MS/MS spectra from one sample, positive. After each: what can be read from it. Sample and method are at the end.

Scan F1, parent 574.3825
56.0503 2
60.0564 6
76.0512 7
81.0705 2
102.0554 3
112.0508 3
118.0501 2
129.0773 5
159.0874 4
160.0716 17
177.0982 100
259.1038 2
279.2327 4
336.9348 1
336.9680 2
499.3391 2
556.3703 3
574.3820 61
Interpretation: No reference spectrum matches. Formula: undetermined. Retention time: 351 s.

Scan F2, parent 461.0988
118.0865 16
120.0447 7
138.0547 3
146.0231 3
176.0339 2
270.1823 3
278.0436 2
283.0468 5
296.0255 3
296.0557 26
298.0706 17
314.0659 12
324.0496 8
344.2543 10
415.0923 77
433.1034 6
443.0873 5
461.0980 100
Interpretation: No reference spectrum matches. Ranked ion formulas (unconfirmed): C24H17N2O8+, score 0.57; C25H21N2O3S2+, score 0.11. Top candidate: [M+H]+ of C24H16N2O8. Assuming C24H17N2O8+: main product ions: 443.0873 C24H15N2O7+, 433.1034 C23H17N2O7+, 415.0923 C23H15N2O6+, 324.0496 C17H10NO6+, 314.0659 C16H12NO6+, 298.0706 C16H12NO5+, 296.0557 C16H10NO5+, 138.0547 C7H8NO2+, 120.0447 C7H6NO+. Neutral losses: CH2O2 to 415.0923. Retention time: 355 s.

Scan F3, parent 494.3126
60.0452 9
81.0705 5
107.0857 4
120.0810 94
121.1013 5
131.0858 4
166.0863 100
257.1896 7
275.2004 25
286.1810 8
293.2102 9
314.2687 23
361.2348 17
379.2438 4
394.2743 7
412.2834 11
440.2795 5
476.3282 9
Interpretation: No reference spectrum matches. Formula: undetermined. By mass alone: 120.0810 C8H10N+, 60.0452 C2H6NO+. Retention time: 356 s.

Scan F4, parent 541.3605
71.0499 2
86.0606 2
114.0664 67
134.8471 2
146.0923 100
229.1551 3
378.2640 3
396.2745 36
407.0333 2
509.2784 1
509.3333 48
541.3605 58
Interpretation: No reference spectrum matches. Ranked ion formulas (unconfirmed): C27H49N4O7+, score 0.16. Neutral losses: CH4O to 509.3333. By mass alone: 146.0923 C5H12N3O2+. Retention time: 359 s.

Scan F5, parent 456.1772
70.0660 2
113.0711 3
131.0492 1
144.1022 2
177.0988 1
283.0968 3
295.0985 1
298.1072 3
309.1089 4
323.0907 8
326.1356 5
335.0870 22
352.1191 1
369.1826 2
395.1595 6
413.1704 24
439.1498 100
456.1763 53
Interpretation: Likely formula C23H25N3O7 ([M+H]+, ion C23H26N3O7+). Retention time: 361 s.
Structure candidates for C23H25N3O7 [M+H]+, most likely first: 9% NC(=O)NCCCC(NC(=O)COc1ccc2c(c1)OC(c1ccccc1)CC2=O)C(=O)O (in silico); 3% NC(=O)NCCCC(NC(=O)COc1ccc2c(c1)C(=O)CC(c1ccccc1)O2)C(=O)O (in silico); 88% other
Peak assignments: 456.1763 C23H26N3O7+ precursor; 439.1498 C23H23N2O7+ (loss of NH3); 413.1704 C22H25N2O6+ (loss of HNCO); 395.1595 C22H23N2O5+ (loss of CH3NO2); 335.0870 C15H15N2O7+ (loss of C8H11N); 326.1356 C14H20N3O6+ (loss of C9H6O); 323.0907 C19H15O5+ (loss of C4H11N3O2); 309.1089 C14H17N2O6+ (loss of C9H9NO)

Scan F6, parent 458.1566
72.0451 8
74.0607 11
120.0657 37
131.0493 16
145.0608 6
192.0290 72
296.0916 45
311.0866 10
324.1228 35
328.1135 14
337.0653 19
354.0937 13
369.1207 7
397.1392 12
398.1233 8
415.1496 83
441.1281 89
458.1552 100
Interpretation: Best ion formula, uncertain: C22H24N3O8+. Retention time: 361 s.
Peak assignments: 458.1552 C22H24N3O8+ precursor; 441.1281 C22H21N2O8+ (loss of NH3); 415.1496 C21H23N2O7+ (loss of HNCO); 398.1233 C21H20NO7+ (loss of CH4N2O); 397.1392 C21H21N2O6+ (loss of CH3NO2); 354.0937 C14H16N3O8+ (loss of C8H8); 337.0653 C14H13N2O8+ (loss of C8H11N); 328.1135 C13H18N3O7+ (loss of C9H6O); 324.1228 C19H18NO4+ (loss of C3H6N2O4); 311.0866 C13H15N2O7+ (loss of C9H9NO); 296.0916 C17H14NO4+ (loss of C5H10N2O4); 192.0290 C9H6NO4+; 145.0608 C5H9N2O3+; 131.0493 C9H7O+; 120.0657 C4H10NO3+; 74.0607 C3H8NO+; 72.0451 C3H6NO+

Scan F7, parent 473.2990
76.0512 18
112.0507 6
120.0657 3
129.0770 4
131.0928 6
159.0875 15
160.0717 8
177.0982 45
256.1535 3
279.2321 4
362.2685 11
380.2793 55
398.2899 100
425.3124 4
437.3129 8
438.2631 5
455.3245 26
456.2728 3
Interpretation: Best ion formula, uncertain: C27H41N2O5+. A better scan would help confirm this. Retention time: 363 s.

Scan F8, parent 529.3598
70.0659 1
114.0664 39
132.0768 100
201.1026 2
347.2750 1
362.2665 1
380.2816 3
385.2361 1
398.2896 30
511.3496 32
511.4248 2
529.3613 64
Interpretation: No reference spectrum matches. Ranked ion formulas (unconfirmed): C26H49N4O7+, score 0.64. Top candidate: [M+H]+ of C26H48N4O7. Assuming C26H49N4O7+: main product ions: 511.3496 C26H47N4O6+, 398.2896 C22H40NO5+, 132.0768 C4H10N3O2+, 114.0664 C4H8N3O+. Neutral losses: H2O to 511.3496. Retention time: 363 s.

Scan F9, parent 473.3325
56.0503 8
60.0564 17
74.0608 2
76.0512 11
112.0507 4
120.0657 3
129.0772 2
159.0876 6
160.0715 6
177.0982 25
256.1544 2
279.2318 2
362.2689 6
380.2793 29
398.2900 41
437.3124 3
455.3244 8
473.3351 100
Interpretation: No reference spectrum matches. Ranked ion formulas (unconfirmed): C23H45N4O6+, score 0.29. By mass alone: 120.0657 C4H10NO3+, 74.0608 C3H8NO+, 56.0503 C3H6N+. Retention time: 364 s.

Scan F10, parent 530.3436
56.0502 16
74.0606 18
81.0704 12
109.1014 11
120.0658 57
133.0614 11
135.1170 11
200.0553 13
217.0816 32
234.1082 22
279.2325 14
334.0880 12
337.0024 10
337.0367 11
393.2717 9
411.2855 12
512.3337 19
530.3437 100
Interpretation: Best ion formula, uncertain: C26H48N3O8+. Retention time: 366 s.
Peak assignments: 530.3437 C26H48N3O8+ precursor; 512.3337 C26H46N3O7+ (loss of H2O); 411.2855 C22H39N2O5+ (loss of C4H9NO3); 279.2325 C18H31O2+; 234.1082 C8H16N3O5+; 217.0816 C8H13N2O5+; 200.0553 C8H10NO5+; 135.1170 C10H15+; 133.0614 C4H9N2O3+; 120.0658 C4H10NO3+; 109.1014 C8H13+; 81.0704 C6H9+; 74.0606 C3H8NO+; 56.0502 C3H6N+

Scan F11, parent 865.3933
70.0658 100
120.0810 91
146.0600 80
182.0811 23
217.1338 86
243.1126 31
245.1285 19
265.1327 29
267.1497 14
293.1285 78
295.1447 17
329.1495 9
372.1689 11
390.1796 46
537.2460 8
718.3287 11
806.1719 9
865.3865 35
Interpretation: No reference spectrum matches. Formula: undetermined. By mass alone: 120.0810 C8H10N+, 70.0658 C4H8N+. Retention time: 367 s.

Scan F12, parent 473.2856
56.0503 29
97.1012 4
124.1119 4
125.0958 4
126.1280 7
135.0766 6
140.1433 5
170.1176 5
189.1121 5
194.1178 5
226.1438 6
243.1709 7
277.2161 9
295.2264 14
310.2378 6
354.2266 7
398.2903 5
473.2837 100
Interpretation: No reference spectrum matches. Ranked ion formulas (unconfirmed): C23H41N2O8+, score 0.39. By mass alone: 140.1433 C9H18N+, 126.1280 C8H16N+, 124.1119 C8H14N+, 97.1012 C7H13+, 56.0503 C3H6N+. Retention time: 367 s.

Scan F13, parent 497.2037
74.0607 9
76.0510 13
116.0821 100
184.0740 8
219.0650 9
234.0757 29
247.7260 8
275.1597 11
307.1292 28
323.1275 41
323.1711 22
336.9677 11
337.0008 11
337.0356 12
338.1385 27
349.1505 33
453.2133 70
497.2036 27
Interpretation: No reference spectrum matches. Formula: undetermined. Neutral losses: CO2 to 453.2133. By mass alone: 74.0607 C3H8NO+. Retention time: 369 s.

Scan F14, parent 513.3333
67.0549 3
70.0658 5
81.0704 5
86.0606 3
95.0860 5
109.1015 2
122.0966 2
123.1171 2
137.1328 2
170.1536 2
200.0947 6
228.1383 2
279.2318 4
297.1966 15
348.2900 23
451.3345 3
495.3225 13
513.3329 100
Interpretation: Best ion formula, uncertain: C30H45N2O5+. Retention time: 369 s.
Peak assignments: 513.3329 C30H45N2O5+ precursor; 495.3225 C30H43N2O4+ (loss of H2O); 451.3345 C29H43N2O2+ (loss of CH2O3); 348.2900 C22H38NO2+ (loss of C8H7NO3); 297.1966 C19H25N2O+; 279.2318 C18H31O2+; 228.1383 C15H18NO+; 200.0947 C12H12N2O+•; 170.1536 C10H20NO+; 137.1328 C10H17+; 123.1171 C9H15+; 122.0966 C8H12N+; 109.1015 C8H13+; 95.0860 C7H11+; 86.0606 C4H8NO+; 81.0704 C6H9+; 70.0658 C4H8N+; 67.0549 C5H7+

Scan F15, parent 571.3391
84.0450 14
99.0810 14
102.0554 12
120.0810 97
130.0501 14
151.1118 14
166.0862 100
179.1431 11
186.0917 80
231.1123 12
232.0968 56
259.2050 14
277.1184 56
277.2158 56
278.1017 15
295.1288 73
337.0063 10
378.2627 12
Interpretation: Best ion formula, uncertain: C32H47N2O7+. Another ion of the same compound would help confirm this. Retention time: 372 s.
Peak assignments: 378.2627 C22H36NO4+ (loss of C10H11NO3); 295.1288 C14H19N2O5+; 278.1017 C14H16NO5+; 277.2158 C18H29O2+; 277.1184 C14H17N2O4+; 259.2050 C18H27O+; 232.0968 C13H14NO3+; 231.1123 C13H15N2O2+; 186.0917 C12H12NO+; 179.1431 C12H19O+; 166.0862 C9H12NO2+; 151.1118 C10H15O+; 130.0501 C5H8NO3+; 120.0810 C8H10N+; 102.0554 C4H8NO2+; 99.0810 C6H11O+; 84.0450 C4H6NO+

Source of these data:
Sample origin: Indigofera suffruticosa
MS platform: Orbitrap Fusion
Study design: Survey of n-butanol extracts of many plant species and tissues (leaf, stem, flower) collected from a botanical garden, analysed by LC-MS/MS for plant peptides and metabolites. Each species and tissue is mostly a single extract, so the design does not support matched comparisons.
Setting: botanical garden, adult live plants
Title: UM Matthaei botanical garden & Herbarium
